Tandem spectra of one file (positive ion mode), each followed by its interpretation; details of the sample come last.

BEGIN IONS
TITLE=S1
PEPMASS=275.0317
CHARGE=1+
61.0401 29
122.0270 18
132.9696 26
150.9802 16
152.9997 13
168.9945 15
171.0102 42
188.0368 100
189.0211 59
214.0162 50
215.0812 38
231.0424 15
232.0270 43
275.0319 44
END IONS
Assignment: Precursor loses HNCO to 232.0270, CO2 to 231.0424. No confident formula. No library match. Retention time: 1.5 min.

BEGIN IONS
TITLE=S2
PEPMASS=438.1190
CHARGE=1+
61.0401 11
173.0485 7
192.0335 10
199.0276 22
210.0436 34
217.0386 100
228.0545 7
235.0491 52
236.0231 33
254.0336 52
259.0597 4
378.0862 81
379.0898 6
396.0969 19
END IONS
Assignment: No confident formula. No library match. Retention time: 1.5 min.

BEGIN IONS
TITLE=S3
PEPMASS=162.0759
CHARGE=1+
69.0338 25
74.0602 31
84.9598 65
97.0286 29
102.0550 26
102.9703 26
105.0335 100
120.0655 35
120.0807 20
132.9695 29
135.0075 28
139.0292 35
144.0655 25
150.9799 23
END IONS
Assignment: Precursor loses H2O to 144.0655, C2H2O to 120.0655, C2H4O2 to 102.0550. Ion C6H12NO4+, likely [M+H]+ of C6H11NO4; structure open. Retention time: 1.6 min.

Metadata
Sample origin: Homo sapiens
MS platform: Q Exactive
Preparation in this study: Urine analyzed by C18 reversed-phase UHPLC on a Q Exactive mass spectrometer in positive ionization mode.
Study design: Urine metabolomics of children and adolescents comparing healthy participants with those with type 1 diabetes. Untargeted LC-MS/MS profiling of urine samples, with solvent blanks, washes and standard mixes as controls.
Clinical group: type 1 diabetes
Material: urine
Method: C18 RP-UHPLC positive mode, Q Exactive
Study: SEED Grants - - Urine
Tags: GNPS, Urine, SEED Grants, Metabolomics
